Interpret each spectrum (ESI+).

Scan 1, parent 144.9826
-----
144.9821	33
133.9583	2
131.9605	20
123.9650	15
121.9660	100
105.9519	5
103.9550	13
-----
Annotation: Reads as inorganic or metal-containing ion. Confidence 0.80. It comes off at 14.3 min.

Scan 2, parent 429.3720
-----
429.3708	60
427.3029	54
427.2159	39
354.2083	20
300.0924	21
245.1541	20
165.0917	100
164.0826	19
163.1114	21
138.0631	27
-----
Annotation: Ion formula probably C29H49O2+. Much of the strong signal is not assigned to this ion. It comes off at 14.3 min.

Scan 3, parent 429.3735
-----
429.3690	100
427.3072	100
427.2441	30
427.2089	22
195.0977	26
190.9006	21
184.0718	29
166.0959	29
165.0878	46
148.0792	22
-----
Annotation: No annotation. It comes off at 14.4 min.

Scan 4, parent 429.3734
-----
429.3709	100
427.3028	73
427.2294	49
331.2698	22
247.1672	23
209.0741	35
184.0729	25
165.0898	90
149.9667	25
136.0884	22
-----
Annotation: Ion formula probably C29H49O2+. A better scan would help confirm this. Much of the strong signal is not assigned to this ion. It comes off at 14.4 min.

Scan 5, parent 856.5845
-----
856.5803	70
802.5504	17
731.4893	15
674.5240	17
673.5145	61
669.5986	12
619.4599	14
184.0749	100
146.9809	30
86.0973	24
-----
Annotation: A weak lead: PC 42:8;O, C50H84NO9P, [M+H-H2O]+. Confidence 0.58. It comes off at 14.4 min.
Peak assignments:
856.5803 C50H83NO8P+ precursor
731.4893 C42H70NO7P+•
673.5145 C38H74O7P+ (loss of C12H9NO)
669.5986 C48H77O+ (loss of C2H6NO7P)
184.0749 C12H10NO+
86.0973 C5H12N+

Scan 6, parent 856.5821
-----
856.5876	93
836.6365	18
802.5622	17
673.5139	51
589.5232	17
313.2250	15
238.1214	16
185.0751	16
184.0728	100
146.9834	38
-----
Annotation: Ion formula probably C48H84NNaO8P+. Class: Glycerophospholipids. A better scan would help confirm this. Confidence 0.72. It comes off at 14.5 min.
Peak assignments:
856.5876 C48H84NNaO8P+ precursor
589.5232 C41H67NO+•
146.9834 C4H4O4P+

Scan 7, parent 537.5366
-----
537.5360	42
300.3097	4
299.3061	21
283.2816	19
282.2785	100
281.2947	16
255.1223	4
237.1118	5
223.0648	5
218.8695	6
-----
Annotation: C34H69N2O2+; most likely C34H68N2O2 as [M+H]+. No structure assigned. A better scan would help confirm this. Confidence 0.77. It comes off at 14.5 min.
Peak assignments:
537.5360 C34H69N2O2+ precursor
299.3061 C18H39N2O+
282.2785 C18H36NO+
281.2947 C18H37N2+
Structure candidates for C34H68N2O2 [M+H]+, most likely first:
N-[2-(hexadecanoylamino)ethyl]hexadecanamide, CCCCCCCCCCCCCCCC(=O)NCCNC(=O)CCCCCCCCCCCCCCC (23%)
2-hexyl-N-[2-(2-hexyldecanoylamino)ethyl]decanamide, CCCCCCCCC(CCCCCC)C(=O)NCCNC(=O)C(CCCCCC)CCCCCCCC (4%)
other (73%)

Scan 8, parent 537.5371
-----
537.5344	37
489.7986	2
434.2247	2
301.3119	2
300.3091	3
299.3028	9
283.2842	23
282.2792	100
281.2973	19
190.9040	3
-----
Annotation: C34H69N2O2+; most likely C34H68N2O2 as [M+H]+. No structure assigned. A better scan would help confirm this. Confidence 0.77. It comes off at 14.5 min.
Peak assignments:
537.5344 C34H69N2O2+ precursor
282.2792 C18H36NO+
Structure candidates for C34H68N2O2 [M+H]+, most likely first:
N-[2-(hexadecanoylamino)ethyl]hexadecanamide, CCCCCCCCCCCCCCCC(=O)NCCNC(=O)CCCCCCCCCCCCCCC (23%)
2-hexyl-N-[2-(2-hexyldecanoylamino)ethyl]decanamide, CCCCCCCCC(CCCCCC)C(=O)NCCNC(=O)C(CCCCCC)CCCCCCCC (4%)
other (73%)

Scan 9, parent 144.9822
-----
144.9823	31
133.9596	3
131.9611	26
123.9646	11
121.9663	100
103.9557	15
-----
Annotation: Reads as inorganic or metal-containing ion. A better scan would help confirm this. Confidence 0.77. It comes off at 14.6 min.

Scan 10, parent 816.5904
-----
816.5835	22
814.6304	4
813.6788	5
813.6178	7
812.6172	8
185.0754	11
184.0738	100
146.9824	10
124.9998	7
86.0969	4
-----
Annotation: A weak lead: PC O-40:8, C48H82NO7P, [M+H]+. A better scan would help confirm this. Confidence 0.69. It comes off at 14.6 min.
Peak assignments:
816.5835 C48H83NO7P+ precursor
184.0738 C5H15NO4P+
124.9998 C2H6O4P+
86.0969 C5H12N+

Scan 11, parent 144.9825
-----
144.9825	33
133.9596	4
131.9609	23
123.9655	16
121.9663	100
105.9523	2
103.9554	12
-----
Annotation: Reads as inorganic or metal-containing ion. Confidence 0.80. It comes off at 14.6 min.

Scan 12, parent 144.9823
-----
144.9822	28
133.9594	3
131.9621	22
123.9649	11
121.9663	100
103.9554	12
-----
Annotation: Reads as inorganic or metal-containing ion. A better scan would help confirm this. Confidence 0.73. It comes off at 14.6 min.

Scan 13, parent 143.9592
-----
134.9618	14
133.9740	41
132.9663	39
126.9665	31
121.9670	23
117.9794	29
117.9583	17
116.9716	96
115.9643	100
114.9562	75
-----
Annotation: Reads as inorganic or metal-containing ion. Confidence 0.80. It comes off at 14.7 min.

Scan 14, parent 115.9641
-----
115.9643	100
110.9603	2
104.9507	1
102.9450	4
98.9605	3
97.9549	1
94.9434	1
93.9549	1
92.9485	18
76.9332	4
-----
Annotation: Reads as inorganic or metal-containing ion. Confidence 0.80. It comes off at 14.7 min.

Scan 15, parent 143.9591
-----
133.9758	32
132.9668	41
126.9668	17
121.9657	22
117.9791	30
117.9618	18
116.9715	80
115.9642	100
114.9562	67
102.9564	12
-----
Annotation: Reads as inorganic or metal-containing ion. Confidence 0.80. It comes off at 14.7 min.

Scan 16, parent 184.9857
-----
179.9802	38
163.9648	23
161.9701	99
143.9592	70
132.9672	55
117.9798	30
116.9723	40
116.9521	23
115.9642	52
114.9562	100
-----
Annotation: Reads as inorganic or metal-containing ion. A better scan would help confirm this. Confidence 0.78. It comes off at 14.7 min.

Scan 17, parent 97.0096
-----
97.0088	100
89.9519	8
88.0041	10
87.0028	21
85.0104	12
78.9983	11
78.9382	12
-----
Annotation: Ion formula probably C2H3F2O2+. It comes off at 14.8 min.

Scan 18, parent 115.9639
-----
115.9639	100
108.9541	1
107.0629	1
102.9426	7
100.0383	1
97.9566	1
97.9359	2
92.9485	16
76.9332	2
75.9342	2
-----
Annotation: Reads as inorganic or metal-containing ion. Confidence 0.80. It comes off at 14.8 min.

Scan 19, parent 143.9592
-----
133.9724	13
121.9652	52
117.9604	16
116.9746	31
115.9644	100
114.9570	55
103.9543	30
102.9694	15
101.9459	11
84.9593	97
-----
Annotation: Reads as inorganic or metal-containing ion. Confidence 0.80. It comes off at 14.8 min.

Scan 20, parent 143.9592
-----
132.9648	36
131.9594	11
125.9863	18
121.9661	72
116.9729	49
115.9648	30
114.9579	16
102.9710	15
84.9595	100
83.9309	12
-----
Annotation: Reads as inorganic or metal-containing ion. Confidence 0.80. It comes off at 14.8 min.

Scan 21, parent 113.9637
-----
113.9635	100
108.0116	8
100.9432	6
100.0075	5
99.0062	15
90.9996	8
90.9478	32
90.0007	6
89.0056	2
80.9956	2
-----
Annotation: Likely iron adduct ion: FeC2H4NO+. A better scan would help confirm this. Confidence 0.95. It comes off at 14.8 min.

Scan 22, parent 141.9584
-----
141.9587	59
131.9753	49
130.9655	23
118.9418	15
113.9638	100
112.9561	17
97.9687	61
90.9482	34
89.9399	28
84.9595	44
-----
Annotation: Reads as inorganic or metal-containing ion. Confidence 0.80. It comes off at 14.8 min.

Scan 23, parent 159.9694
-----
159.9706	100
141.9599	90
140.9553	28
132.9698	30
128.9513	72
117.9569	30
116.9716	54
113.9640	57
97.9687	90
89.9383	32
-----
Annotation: Reads as inorganic or metal-containing ion. Confidence 0.65. It comes off at 14.8 min.

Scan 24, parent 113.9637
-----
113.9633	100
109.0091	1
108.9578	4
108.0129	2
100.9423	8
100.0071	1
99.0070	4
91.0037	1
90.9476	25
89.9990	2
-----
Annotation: Reads as inorganic or metal-containing ion. Confidence 0.80. It comes off at 14.8 min.

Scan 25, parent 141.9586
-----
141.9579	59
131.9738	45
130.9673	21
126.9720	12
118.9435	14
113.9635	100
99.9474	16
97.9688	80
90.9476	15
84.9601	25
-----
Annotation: Reads as inorganic or metal-containing ion. Confidence 0.80. It comes off at 14.8 min.

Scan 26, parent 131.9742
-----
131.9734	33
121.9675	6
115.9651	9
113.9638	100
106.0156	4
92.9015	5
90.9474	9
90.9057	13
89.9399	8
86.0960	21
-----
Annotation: Reads as inorganic or metal-containing ion. Confidence 0.80. It comes off at 14.8 min.

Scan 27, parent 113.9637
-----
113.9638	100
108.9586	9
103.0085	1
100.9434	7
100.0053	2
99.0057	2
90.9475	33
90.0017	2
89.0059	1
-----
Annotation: Reads as inorganic or metal-containing ion. Confidence 0.80. It comes off at 14.9 min.

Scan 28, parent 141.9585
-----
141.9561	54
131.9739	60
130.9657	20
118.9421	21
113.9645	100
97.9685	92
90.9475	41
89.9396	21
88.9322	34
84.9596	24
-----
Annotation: Reads as inorganic or metal-containing ion. Confidence 0.80. It comes off at 14.9 min.

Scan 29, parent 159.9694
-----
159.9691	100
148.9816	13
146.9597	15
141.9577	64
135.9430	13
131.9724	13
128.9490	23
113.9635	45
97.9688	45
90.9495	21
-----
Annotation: Reads as inorganic or metal-containing ion. Confidence 0.65. It comes off at 14.9 min.

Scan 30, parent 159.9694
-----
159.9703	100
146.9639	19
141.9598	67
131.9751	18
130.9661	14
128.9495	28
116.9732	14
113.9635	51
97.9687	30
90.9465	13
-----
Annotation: Reads as inorganic or metal-containing ion. Confidence 0.65. It comes off at 14.9 min.

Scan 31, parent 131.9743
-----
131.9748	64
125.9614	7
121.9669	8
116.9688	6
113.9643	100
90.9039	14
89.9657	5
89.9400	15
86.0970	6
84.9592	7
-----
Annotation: Reads as inorganic or metal-containing ion. Confidence 0.80. It comes off at 14.9 min.

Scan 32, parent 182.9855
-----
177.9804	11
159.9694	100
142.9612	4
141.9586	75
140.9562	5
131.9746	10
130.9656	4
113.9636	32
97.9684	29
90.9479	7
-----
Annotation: Reads as inorganic or metal-containing ion. Confidence 0.80. It comes off at 14.9 min.

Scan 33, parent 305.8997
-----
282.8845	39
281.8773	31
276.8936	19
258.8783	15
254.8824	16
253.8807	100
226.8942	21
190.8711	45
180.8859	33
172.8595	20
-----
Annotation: Reads as inorganic or metal-containing ion. Confidence 0.65. It comes off at 14.9 min.

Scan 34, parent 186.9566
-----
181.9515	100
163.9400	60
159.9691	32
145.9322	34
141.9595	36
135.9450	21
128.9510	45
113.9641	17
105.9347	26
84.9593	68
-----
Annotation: Reads as inorganic or metal-containing ion. Confidence 0.80. It comes off at 14.9 min.

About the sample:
Organism or sample type: Homo sapiens
Acquired on: maXis 4G
Preparation in this study: Plasma extracted with the blood plasma SOP; analysed by untargeted LC-MS/MS on a maXis 4G QTOF.
Material: blood plasma
Clinical group: healthy
Title: Nobel twin study blood plasma
Tags: blood, serum, twins, NAFLD, Cirrhosis
